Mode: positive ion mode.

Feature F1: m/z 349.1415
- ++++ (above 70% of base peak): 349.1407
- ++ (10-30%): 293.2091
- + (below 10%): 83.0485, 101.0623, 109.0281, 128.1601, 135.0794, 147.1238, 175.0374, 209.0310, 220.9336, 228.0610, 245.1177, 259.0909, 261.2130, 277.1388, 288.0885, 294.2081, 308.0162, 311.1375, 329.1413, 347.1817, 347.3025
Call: Ion formula probably C20H22NaO4+. This scan alone may not settle the call. Eluted at 610 s.

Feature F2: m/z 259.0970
- ++++ (above 70% of base peak): 259.0968 [C15H15O4+ (precursor)]
- ++ (10-30%): 227.0706 [C14H11O3+ loss of CH4O], 229.0500 [C13H9O4+ loss of C2H6]
- + (below 10%): 129.0656, 161.0583, 171.0792, 173.0634, 185.0641, 187.0343, 187.0743, 189.0552 [C11H9O3+ loss of C4H6O], 193.0473, 199.0753 [C13H11O2+ loss of C2H4O2], 201.0543 [C12H9O3+ loss of C3H6O], 202.0259, 202.0828, 203.0316, 205.0507, 213.0540 [C13H9O3+ loss of C2H6O], 215.0713, 216.0820, 217.0505, 217.0891, 228.0769, 230.0565, 231.0556, 231.0998, 241.0900, 243.0638, 244.0710
Call: Ion formula probably C15H15O4+. Possibly formed in the source. Estimated probability 0.88. Eluted at 609 s.

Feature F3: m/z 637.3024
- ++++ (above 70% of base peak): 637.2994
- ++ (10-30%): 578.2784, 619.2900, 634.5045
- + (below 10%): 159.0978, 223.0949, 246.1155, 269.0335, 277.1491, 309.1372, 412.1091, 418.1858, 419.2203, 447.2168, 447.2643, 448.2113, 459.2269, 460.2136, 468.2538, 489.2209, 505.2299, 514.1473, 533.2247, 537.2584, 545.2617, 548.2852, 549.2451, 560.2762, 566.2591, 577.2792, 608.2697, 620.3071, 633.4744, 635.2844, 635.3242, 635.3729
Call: Ion formula probably C37H41N4O6+. Eluted at 599 s.

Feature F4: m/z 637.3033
- ++++ (above 70% of base peak): 637.3006 [C37H41N4O6+ (precursor)]
- ++ (10-30%): 460.2192, 591.2606 [C35H35N4O5+ loss of C2H6O], 592.2607
- + (below 10%): 226.1425 [C10H18N4O2+•], 250.1186 [C12H16N3O3+], 307.1553 [C18H19N4O+], 313.2120 [C16H29N2O4+], 331.2130 [C18H27N4O2+], 339.1537 [C16H23N2O6+], 397.0944, 444.1951 [C31H26NO2+], 445.2308, 447.2115 [C35H27+], 459.2172, 473.2008 [C35H25N2+], 473.2435 [C29H33N2O4+], 475.2175 [C35H27N2+], 477.2286, 489.2193 [C35H27N3+•], 505.2344 [C29H33N2O6+], 518.2454, 549.2440, 550.2422, 553.2877, 562.2360, 564.2742 [C36H38NO5+ loss of CH3N3O], 575.2709, 577.2718 [C36H37N2O5+ loss of CH4N2O], 578.2772 [C36H38N2O5+•], 578.3154, 579.2624 [C36H37NO6+•], 625.0754, 633.4788, 634.4926, 635.2823
Call: Ion formula probably C37H41N4O6+. This scan alone may not settle the call. Estimated probability 0.76. Eluted at 598 s.

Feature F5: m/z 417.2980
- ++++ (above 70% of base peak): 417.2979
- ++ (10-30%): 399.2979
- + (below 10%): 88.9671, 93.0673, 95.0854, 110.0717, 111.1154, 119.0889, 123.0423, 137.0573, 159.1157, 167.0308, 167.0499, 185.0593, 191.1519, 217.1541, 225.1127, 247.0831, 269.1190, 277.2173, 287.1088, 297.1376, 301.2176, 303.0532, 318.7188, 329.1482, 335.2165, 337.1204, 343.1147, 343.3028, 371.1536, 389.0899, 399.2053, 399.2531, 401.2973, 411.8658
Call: Ion formula probably C24H42NaO4+. This scan alone may not settle the call. Eluted at 606 s.

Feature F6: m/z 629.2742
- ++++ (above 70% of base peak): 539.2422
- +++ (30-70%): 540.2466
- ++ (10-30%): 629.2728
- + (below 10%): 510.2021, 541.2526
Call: C36H38N4NaO5+; most likely C36H38N4O5 as [M+Na]+. No structure assigned. Estimated probability 0.74. Eluted at 609 s.

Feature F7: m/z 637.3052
- ++++ (above 70% of base peak): 637.3046
- +++ (30-70%): 337.0231 [C11H15O8P2+], 393.0858 [C15H23O8P2+], 525.1807 [C25H35O8P2+], 581.2423 [C29H43O8P2+ loss of C4H8]
- ++ (10-30%): 582.2466
- + (below 10%): 83.0476, 129.0717, 133.1003, 141.0715, 147.1149, 163.0141, 175.0134, 239.0447 [C4H17O7P2+], 260.9904, 267.1194, 295.1089 [C15H20O4P+], 295.1902 [C17H27O4+], 313.2024, 314.2054, 331.2183, 332.2174, 338.0297, 394.0908, 413.0540 [C17H19O8P2+], 469.1242, 474.1616, 526.1852, 527.1879, 537.2411, 575.2731, 576.2612, 581.3587, 583.2645, 634.4822, 635.3017
Call: Ion formula probably C33H51O8P2+. Estimated probability 0.58. Eluted at 594 s.
Ranked candidates for C33H50O8P2 [M+H]+: CC(C)(C)c1ccc(OP2(=O)OCC3(CO2)COP(=O)(Oc2ccc(C(C)(C)C)cc2C(C)(C)C)OC3)c(C(C)(C)C)c1: 0.47; other: 0.53

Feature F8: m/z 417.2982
- ++++ (above 70% of base peak): 417.2983 [C24H42NaO4+ (precursor)]
- ++ (10-30%): 399.2850 [C24H40NaO3+ loss of H2O]
- + (below 10%): 92.0523, 113.0581 [C4H10NaO2+], 122.0654, 131.0874, 133.0962, 137.0565 [C6H10NaO2+], 137.1075, 145.1005 [C11H13+], 163.0986, 169.1917, 178.8887, 185.0665, 185.1157, 189.1252 [C11H18NaO+], 207.0966, 215.0930, 234.0089, 241.0506, 259.0994, 259.2027 [C16H28NaO+], 263.1964, 290.9972, 301.2130 [C18H30NaO2+], 317.1889, 321.6996, 329.1600, 333.2669, 344.0551, 378.2674, 389.0861, 390.0870, 400.2906, 404.1226, 409.9682
Call: Ion formula probably C24H42NaO4+. This scan alone may not settle the call. Estimated probability 0.89. Eluted at 604 s.

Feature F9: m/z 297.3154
- ++++ (above 70% of base peak): 85.1009 [C6H13+], 97.1003 [C7H13+], 111.1159 [C8H15+]
- +++ (30-70%): 83.0859 [C6H11+], 175.0390
- ++ (10-30%): 81.0717, 98.1050, 99.1150, 109.1004 [C8H13+], 125.1311, 129.1266 [C8H17O+], 141.1667, 143.1485, 157.1558, 169.1259, 215.9351, 217.0027, 227.2395, 244.0857, 258.2504
- + (below 10%): 87.0799 [C5H11O+], 113.1321 [C8H17+], 160.0373, 165.0533, 211.0727, 221.1033, 223.0957, 225.1054, 227.0545, 231.0978, 232.0102, 241.0854, 251.2790, 255.8973, 257.2684, 289.0199
Call: A weak lead: FOH 20:1, C20H40O, [M+H]+. Estimated probability 0.51. Eluted at 602 s.

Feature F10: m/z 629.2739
- ++++ (above 70% of base peak): 539.2407 [C33H32N4NaO2+ loss of C3H6O3]
- +++ (30-70%): 540.2455
- ++ (10-30%): 510.2036, 629.2734 [C36H38N4NaO5+ (precursor)]
- + (below 10%): 511.2046, 524.2240, 541.2486, 583.2299 [C34H32N4NaO4+ loss of C2H6O]
Call: C36H38N4NaO5+; most likely C36H38N4O5 as [M+Na]+. No structure assigned. Estimated probability 0.73. Eluted at 606 s.

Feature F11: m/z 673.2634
- ++++ (above 70% of base peak): 673.2639 [C36H42NaO11+ (precursor)]
- + (below 10%): 147.1188, 337.0211, 349.1396 [C20H22NaO4+], 457.1981 [C27H30NaO5+], 497.1904, 535.1714, 549.1761 [C30H29O10+], 551.2028 [C32H32NaO7+], 552.2057, 553.1910, 554.1872, 555.1832 [C27H32NaO11+], 567.2390 [C35H35O7+], 581.2386 [C32H37O10+ loss of C4H5NaO], 597.2470, 613.2403 [C34H38NaO9+ loss of C2H4O2], 614.2396, 615.2479, 630.2309, 630.2803, 633.2682, 637.3076, 641.2371 [C35H38NaO10+ loss of CH4O], 642.2380, 655.2487 [C36H40NaO10+ loss of H2O], 656.2467, 671.3458
Call: Ion formula probably C36H42NaO11+. This scan alone may not settle the call. Estimated probability 0.79. Eluted at 594 s.

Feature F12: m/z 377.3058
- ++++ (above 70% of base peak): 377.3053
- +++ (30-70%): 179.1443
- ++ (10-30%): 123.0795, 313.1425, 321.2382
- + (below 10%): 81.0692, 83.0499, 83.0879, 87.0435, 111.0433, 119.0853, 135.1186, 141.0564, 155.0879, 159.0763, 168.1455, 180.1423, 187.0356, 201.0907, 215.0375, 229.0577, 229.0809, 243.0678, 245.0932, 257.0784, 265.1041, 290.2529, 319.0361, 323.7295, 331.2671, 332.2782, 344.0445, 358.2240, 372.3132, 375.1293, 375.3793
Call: The ion is C24H41O3+. This scan alone may not settle the call. Eluted at 604 s.

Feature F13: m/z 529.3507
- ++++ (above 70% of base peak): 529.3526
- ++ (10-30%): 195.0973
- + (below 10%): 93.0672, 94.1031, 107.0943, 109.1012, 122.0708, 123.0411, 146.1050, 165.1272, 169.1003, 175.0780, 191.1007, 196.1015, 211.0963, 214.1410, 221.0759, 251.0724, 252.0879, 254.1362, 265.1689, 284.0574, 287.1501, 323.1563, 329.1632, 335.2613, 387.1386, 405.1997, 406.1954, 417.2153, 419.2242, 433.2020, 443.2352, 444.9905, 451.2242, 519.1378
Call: Ion formula probably C30H50NaO6+. This scan alone may not settle the call. Eluted at 607 s.

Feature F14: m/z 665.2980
- ++++ (above 70% of base peak): 665.2956 [C38H41N4O7+ (precursor)]
- +++ (30-70%): 573.2490 [C35H33N4O4+ loss of C3H8O3]
- ++ (10-30%): 517.2221, 574.2606 [C37H36NO5+ loss of CH5N3O2], 601.2469, 647.2875 [C38H39N4O6+ loss of H2O]
- + (below 10%): 318.2914, 334.1209, 401.1797, 405.1942 [C28H25N2O+], 407.2224, 421.2036, 429.2000 [C23H29N2O6+], 436.2222 [C25H30N3O4+], 443.2306, 449.1977 [C28H25N4O2+], 460.1895 [C31H26NO3+], 462.2172 [C30H28N3O2+], 471.1762, 473.1970, 473.2331, 474.2000 [C27H28N3O5+], 487.2133, 489.2234 [C28H31N3O5+•], 490.2175 [C36H28NO+], 491.1984, 499.2217 [C30H31N2O5+], 500.2216 [C34H30NO3+], 501.2270, 536.2895 [C34H38N3O3+], 545.2161 [C33H29N4O4+], 563.2665, 648.2930, 649.2840, 651.4393, 663.3518
Call: Ion formula probably C38H41N4O7+. This scan alone may not settle the call. Estimated probability 0.78. Eluted at 612 s.

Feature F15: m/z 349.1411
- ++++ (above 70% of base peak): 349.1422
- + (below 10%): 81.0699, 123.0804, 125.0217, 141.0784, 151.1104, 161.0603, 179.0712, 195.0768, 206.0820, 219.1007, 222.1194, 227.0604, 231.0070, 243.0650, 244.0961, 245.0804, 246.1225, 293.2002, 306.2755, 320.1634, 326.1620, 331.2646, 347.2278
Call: Ion formula probably C20H22NaO4+. This scan alone may not settle the call. Eluted at 609 s.

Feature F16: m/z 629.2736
- ++++ (above 70% of base peak): 539.2417
- +++ (30-70%): 540.2452, 629.2739 [C36H38N4NaO5+ (precursor)]
- + (below 10%): 510.1992 [C28H29N3NaO5+], 511.2050, 524.2137 [C29H31N3NaO5+], 541.2465
Call: C36H38N4NaO5+; most likely C36H38N4O5 as [M+Na]+. No structure assigned. Estimated probability 0.74. Eluted at 607 s.

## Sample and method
Sample origin: Citrus sinensis
Mass spectrometer: maXis 4G
Preparation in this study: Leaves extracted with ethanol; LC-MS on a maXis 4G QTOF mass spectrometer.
Extract: ethanol
Method: maXis 4G LC-MS
Material: leaf
Title: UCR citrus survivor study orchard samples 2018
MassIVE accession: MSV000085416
